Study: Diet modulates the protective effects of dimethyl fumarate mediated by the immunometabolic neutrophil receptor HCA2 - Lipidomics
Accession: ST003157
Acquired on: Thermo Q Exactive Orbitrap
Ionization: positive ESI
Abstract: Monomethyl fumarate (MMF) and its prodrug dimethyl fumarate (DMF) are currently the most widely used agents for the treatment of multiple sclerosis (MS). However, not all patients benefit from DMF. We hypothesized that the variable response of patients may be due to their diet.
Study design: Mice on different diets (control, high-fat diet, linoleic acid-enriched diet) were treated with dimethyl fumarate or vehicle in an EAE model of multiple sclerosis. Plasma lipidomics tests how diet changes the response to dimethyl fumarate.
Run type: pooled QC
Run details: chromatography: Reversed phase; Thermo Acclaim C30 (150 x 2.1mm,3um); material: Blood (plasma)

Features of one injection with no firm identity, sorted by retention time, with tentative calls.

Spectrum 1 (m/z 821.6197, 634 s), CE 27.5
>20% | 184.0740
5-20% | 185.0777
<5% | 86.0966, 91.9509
Likely the lipid PC O-40:6 (C48H86NO7P, [M+H]+). The selected precursor is its M+1 isotope peak. Estimated probability 0.75.

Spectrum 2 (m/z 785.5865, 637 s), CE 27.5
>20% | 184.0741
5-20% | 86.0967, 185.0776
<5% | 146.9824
Likely the lipid PC 36:3 (C44H82NO8P, [M+H]+). The selected precursor is its M+1 isotope peak. Estimated probability 0.72.

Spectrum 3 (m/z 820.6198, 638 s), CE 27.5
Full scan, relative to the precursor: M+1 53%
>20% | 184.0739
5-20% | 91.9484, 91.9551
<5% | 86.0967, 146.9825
Ion C48H87NO7P+, likely [M+H]+ of C48H86NO7P; structure open. Class: Glycerophospholipids. A better scan would help confirm this. Estimated probability 0.78.

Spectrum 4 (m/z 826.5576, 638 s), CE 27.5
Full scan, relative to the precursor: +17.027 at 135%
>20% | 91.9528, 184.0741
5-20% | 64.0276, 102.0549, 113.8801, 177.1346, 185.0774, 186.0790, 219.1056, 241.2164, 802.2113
Tentatively the lipid PS 39:4 (C45H80NO10P, [M+H]+). Estimated probability 0.57.

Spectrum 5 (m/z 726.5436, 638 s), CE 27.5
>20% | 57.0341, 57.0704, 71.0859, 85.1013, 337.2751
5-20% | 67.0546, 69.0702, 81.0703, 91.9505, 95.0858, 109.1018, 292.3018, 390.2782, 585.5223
Likely the lipid PE O-36:4 (C41H76NO7P, [M+H]+). Estimated probability 0.83.

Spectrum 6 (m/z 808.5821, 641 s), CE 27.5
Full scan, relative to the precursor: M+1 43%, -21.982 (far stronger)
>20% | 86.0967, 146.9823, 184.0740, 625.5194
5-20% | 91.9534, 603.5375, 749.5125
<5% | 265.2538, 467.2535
Best ion formula, uncertain: C44H84NNaO8P+. Estimated probability 0.77.

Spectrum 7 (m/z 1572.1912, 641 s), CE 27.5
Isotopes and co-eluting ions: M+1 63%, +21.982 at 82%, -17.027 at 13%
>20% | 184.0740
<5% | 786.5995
[2M+H]+ of PC 36:2, C44H84NO8P. This ion alone may not settle the call. Estimated probability 0.90.

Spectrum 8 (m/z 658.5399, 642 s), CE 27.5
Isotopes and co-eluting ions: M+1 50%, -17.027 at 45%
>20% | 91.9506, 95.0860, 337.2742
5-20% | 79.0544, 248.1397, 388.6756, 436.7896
Best ion formula, uncertain: C41H72NO5+. Some main peaks are unassigned, so the spectrum may be mixed.

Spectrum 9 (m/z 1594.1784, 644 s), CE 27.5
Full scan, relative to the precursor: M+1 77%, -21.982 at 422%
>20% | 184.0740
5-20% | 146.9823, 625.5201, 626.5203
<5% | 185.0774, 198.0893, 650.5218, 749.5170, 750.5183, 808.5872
Likely the lipid PC 36:2 (C44H84NO8P, [2M+Na]+). This ion alone may not settle the call. Estimated probability 0.87.

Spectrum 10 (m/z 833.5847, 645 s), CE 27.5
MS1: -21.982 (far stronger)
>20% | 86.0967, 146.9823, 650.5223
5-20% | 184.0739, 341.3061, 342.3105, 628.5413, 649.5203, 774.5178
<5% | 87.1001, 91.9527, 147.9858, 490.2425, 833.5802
Mass differences fit C3H9N to 774.5178. Likely the lipid PC 38:4 (C46H84NO8P, [M+Na]+). The selected precursor is its M+1 isotope peak. Estimated probability 0.90.

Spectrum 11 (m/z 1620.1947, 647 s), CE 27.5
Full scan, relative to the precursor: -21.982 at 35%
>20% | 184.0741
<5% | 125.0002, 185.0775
[2M+H]+ of PC 38:4, C46H84NO8P. This ion alone may not settle the call. Estimated probability 0.91.

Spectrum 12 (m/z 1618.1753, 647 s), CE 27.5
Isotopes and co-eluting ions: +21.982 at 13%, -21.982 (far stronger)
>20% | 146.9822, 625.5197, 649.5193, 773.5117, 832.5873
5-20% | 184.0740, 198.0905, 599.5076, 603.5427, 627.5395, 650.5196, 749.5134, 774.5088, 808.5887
Best ion formula, uncertain: C90H168N2NaO16P2+. This ion alone may not settle the call. Some main peaks are unassigned, so the spectrum may be mixed.

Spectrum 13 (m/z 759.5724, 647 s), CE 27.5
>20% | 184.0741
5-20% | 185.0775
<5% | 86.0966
[M+H]+ of PC 34:2, C42H80NO8P. The selected precursor is its M+1 isotope peak. Estimated probability 0.91.

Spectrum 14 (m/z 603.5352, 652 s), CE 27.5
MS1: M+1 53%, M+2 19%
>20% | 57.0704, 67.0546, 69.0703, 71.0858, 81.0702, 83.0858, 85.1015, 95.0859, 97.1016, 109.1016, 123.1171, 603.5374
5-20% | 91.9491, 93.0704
Ion C39H71O4+, likely [M+H-H2O]+ of C39H72O5; structure open. Estimated probability 0.89.

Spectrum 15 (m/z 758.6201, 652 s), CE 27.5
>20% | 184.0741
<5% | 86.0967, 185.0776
Tentatively the lipid SM 38:2;O2 (C43H85N2O6P, [M+H]+). The selected precursor is its M+1 isotope peak. Estimated probability 0.60. The spectrum may be mixed.

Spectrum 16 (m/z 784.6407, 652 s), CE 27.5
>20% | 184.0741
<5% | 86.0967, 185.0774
[M+H]+ of SM 40:3;O2, C45H87N2O6P. The selected precursor is its M+1 isotope peak. Estimated probability 0.91. The spectrum may be mixed.

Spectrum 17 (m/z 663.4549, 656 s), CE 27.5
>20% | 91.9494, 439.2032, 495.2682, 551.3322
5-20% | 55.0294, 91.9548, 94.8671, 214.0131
Likely Tris(2,4-di-tert-butylphenyl)phosphate, CC(C)(C)c1ccc(OP(=O)(Oc2ccc(C(C)(C)C)cc2C(C)(C)C)Oc2ccc(C(C)(C)C)cc2C(C)(C)C)c(C(C)(C)C)c1 or a close isomer (C42H63O4P, [M+H]+). Class: Organic phosphoric acids and derivatives. Estimated probability 0.72.
Ranked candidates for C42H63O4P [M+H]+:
  Tris(2,4-di-tert-butylphenyl)phosphate, CC(C)(C)c1ccc(OP(=O)(Oc2ccc(C(C)(C)C)cc2C(C)(C)C)Oc2ccc(C(C)(C)C)cc2C(C)(C)C)c(C(C)(C)C)c1 (38%)
  tris(3,5-ditert-butylphenyl) phosphate, CC(C)(C)c1cc(OP(=O)(Oc2cc(C(C)(C)C)cc(C(C)(C)C)c2)Oc2cc(C(C)(C)C)cc(C(C)(C)C)c2)cc(C(C)(C)C)c1 (4%)
  something else (58%)

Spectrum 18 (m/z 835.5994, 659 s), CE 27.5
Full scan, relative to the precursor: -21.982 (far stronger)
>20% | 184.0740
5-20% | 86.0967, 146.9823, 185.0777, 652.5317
Tentatively the lipid PC 40:6 (C48H84NO8P, [M+H]+). The selected precursor is its M+1 isotope peak. Estimated probability 0.58.

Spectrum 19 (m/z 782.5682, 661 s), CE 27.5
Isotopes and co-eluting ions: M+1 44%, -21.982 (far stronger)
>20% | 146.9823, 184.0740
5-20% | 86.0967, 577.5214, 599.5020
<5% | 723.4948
Best ion formula, uncertain: C42H82NNaO8P+. Estimated probability 0.64.

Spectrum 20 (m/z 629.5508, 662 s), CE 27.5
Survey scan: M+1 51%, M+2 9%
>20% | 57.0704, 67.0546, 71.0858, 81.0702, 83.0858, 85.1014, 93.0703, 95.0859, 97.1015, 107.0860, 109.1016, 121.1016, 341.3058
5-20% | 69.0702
Best ion formula, uncertain: C41H73O4+. Estimated probability 0.74.

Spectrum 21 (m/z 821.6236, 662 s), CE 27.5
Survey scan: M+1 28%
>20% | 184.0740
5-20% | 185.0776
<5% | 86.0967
Likely the lipid PC O-40:6 (C48H86NO7P, [M+H]+). The selected precursor is its M+1 isotope peak. Estimated probability 0.79.

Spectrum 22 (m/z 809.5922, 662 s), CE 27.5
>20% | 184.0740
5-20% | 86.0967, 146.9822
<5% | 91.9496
Best ion formula, uncertain: C44H84NNaO8P+. The selected precursor is its M+1 isotope peak. Estimated probability 0.56. The spectrum may be mixed.

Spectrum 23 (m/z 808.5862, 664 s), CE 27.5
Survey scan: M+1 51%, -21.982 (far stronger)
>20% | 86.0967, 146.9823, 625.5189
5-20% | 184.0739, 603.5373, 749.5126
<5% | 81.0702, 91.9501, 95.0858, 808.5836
Ion C44H84NNaO8P+, likely [M+Na]+ of C44H84NO8P; structure open. Class: Glycerophospholipids. Estimated probability 0.72.

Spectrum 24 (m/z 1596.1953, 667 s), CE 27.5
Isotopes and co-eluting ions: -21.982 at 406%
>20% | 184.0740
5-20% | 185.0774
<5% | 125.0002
Best ion formula, uncertain: C90H169N2O16P2+.

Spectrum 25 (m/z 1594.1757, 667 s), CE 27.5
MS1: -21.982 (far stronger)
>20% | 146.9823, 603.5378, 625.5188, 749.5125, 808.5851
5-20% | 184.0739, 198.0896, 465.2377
Best ion formula, uncertain: C88H168N2NaO16P2+. This ion alone may not settle the call. Some main peaks are unassigned, so the spectrum may be mixed.

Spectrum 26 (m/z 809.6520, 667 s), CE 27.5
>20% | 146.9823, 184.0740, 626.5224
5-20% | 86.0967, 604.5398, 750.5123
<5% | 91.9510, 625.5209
Ion C47H90N2O6P+, likely [M+H]+ of C47H89N2O6P; structure open. A better scan would help confirm this. Estimated probability 0.77. The spectrum may be mixed.

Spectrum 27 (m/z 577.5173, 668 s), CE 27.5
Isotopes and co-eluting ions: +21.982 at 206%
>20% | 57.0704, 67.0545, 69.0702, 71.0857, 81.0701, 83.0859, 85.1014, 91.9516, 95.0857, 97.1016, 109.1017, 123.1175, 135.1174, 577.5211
Best ion formula, uncertain: C37H69O4+. Class: Glycerolipids. Estimated probability 0.82.

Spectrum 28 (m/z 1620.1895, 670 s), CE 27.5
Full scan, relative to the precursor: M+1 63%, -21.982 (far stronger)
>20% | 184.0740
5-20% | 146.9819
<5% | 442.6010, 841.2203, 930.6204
Likely the lipid PC 38:4 (C46H84NO8P, [2M+H]+). This ion alone may not settle the call. Estimated probability 0.89.

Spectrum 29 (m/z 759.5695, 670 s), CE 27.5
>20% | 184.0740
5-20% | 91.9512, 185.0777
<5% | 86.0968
Likely the lipid PC 34:2 (C42H80NO8P, [M+H]+). The selected precursor is its M+1 isotope peak. Estimated probability 0.86.
